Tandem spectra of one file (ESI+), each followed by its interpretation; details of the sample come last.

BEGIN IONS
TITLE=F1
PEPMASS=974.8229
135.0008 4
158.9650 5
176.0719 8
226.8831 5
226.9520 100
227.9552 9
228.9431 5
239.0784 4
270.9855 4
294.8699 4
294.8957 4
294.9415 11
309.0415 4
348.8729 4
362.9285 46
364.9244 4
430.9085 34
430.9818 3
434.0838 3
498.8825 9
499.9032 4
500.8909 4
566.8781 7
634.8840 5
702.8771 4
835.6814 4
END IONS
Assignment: Ion formula probably C63H108NO6+. This scan alone may not settle the call. Some main peaks are unassigned, so the spectrum may be mixed. Retention time: 11.9 min.

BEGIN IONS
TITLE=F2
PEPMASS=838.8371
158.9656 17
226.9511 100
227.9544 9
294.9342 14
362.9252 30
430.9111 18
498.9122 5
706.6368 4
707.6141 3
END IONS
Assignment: Likely salt cluster ion: C12H8O20F6Na11+. Retention time: 11.5 min.

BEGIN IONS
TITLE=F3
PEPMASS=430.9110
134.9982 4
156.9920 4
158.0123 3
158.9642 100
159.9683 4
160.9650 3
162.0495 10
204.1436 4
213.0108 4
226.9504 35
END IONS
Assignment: Likely salt cluster ion: C6O6F9Na4+. Retention time: 11.4 min.

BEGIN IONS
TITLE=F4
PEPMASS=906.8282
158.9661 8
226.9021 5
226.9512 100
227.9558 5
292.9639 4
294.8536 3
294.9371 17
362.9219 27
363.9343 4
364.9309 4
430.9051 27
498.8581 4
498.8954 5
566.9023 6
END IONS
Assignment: Likely salt cluster ion: C13H13O26Na14+. Retention time: 11.8 min.

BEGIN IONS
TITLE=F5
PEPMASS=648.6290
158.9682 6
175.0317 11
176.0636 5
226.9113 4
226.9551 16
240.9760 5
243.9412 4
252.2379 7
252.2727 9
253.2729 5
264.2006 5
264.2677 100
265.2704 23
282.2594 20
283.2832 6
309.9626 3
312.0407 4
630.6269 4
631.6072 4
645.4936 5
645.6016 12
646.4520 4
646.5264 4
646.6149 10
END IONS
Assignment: A weak lead: Cer 42:2;O2, C42H81NO3, [M+H]+. This scan alone may not settle the call. Retention time: 11.5 min.
Peak assignments: 264.2677 = C18H34N+

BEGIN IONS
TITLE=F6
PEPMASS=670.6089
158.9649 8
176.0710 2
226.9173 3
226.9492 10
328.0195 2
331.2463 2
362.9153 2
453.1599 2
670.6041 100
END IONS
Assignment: Reads as inorganic or metal-containing ion. This scan alone may not settle the call. Retention time: 11.4 min.

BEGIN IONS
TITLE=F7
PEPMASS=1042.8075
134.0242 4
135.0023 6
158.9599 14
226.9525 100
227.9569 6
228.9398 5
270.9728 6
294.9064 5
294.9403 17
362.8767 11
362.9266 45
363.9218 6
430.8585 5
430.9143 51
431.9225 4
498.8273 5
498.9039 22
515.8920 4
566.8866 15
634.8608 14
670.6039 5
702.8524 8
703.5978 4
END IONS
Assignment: Likely salt cluster ion: C15H13O28F3Na15+. Retention time: 11.7 min.

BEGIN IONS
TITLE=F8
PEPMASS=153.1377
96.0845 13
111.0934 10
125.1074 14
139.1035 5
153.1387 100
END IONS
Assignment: The ion is C9H17N2+. Retention time: 11.6 min.

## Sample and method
Source given for the study: animalia
Mass spectrometer: maXis
Preparation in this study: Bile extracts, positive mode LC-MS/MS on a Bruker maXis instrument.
Method: positive mode LC-MS/MS, maXis
Material: bile
Study: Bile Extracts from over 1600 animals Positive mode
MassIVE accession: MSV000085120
